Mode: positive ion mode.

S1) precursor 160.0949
**++++ (50-100%)** 160.0946 [C7H14NO3+ (precursor)]
**+++ (20-50%)** 142.0835 [C7H12NO2+ (H2O lost)]
**++ (5-20%)** 88.0743 [C4H10NO+ (C3H4O2 lost)] 98.0951 [C6H12N+ (CH2O3 lost)] 127.0620
**+ (0-5%)** 72.0797 [C4H10N+ (C3H4O3 lost)] 82.0636 [C5H8N+ (C2H6O3 lost)] 83.0738 88.0358 100.0741 [C5H10NO+ (C2H4O2 lost)] 102.0539 [C4H8NO2+ (C3H6O lost)] 126.0510 158.1150
ID: Composition C7H14NO3+; not identified further. This scan alone may not settle the call. Confidence 0.91. Retention time: 17 s.

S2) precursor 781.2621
**++++ (50-100%)** 153.0735 [C5H13O5+] 175.0571 [C7H11O5+]
**+++ (20-50%)** 97.0264 [C5H5O2+] 115.0373 [C5H7O3+] 135.0641 [C5H11O4+] 157.0474 [C7H9O4+]
**++ (5-20%)** 154.0768 173.0401 211.0605 217.0656 [C9H13O6+] 255.0468 [C11H11O7+] 269.0638 [C12H13O7+] 309.1104 [C19H17O4+] 325.1104 [C12H21O10+]
ID: Tentative composition C29H49O24+. Confidence 0.55. Retention time: 26 s.

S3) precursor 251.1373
**++++ (50-100%)** 163.0372 [C9H7O3+ caffeoyl acylium]
**+++ (20-50%)** 135.0415 [C8H7O2+ from *C=Cc1ccc(O)c(O)c1]
**++ (5-20%)** 117.0316 [C8H5O+] 145.0266 164.0405
**+ (0-5%)** 72.0813 89.0373 107.0461 118.0321 136.0445
ID: Likely Caffeoyl putrescin, NCCCCNC(=O)C=Cc1ccc(O)c(O)c1 (C13H18N2O3, [M+H]+). Likely class: Cinnamic acids and derivatives. Confidence 0.88. Retention time: 48 s.
Ranked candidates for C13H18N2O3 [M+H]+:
- Caffeoyl putrescin, NCCCCNC(=O)C=Cc1ccc(O)c(O)c1 (88%)
- not listed (12%)

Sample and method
Source given for the study: food metagenome
Acquired on: maXis
Setting: solid material, frozen
Food category: food_source_plant
Method: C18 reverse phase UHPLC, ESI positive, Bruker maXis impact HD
Material: Lime_peel
Extract: ethanol-water (19:1)
Title: GFOP - Food - Beverage - Data set 1
Repository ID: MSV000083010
